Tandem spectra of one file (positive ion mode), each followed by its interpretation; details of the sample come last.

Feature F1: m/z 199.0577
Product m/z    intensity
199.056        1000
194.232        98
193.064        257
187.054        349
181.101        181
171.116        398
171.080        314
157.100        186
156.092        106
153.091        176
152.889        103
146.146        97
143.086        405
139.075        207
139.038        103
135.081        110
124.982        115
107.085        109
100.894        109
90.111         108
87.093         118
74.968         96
Unassigned. Observed at 1.0 min.

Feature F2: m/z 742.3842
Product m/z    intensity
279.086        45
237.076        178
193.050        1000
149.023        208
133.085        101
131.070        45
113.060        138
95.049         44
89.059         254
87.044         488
C33H60NO17+; most likely C33H56O17 as [M+NH4]+. No structure assigned. Observed at 10.8 min.
Assigned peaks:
  87.044 C4H7O2+
  89.059 C4H9O2+
  95.049 C6H7O+
  113.060 C6H9O2+
  131.070 C6H11O3+
  133.085 C6H13O3+
  149.023 C8H5O3+
  193.050 C10H9O4+
  237.076 C12H13O5+
  279.086 C14H15O6+

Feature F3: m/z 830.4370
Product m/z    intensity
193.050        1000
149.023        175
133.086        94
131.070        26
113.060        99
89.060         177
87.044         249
By mass alone: 133.086 C6H13O3+, 113.060 C6H9O2+, 89.060 C4H9O2+, 87.044 C4H7O2+. Often a marker: 89.060 (polyethylene glycol unit); isomers are possible. Observed at 11.2 min.

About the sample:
Source given for the study: environmental samples
Mass spectrometer: Q Exactive
Preparation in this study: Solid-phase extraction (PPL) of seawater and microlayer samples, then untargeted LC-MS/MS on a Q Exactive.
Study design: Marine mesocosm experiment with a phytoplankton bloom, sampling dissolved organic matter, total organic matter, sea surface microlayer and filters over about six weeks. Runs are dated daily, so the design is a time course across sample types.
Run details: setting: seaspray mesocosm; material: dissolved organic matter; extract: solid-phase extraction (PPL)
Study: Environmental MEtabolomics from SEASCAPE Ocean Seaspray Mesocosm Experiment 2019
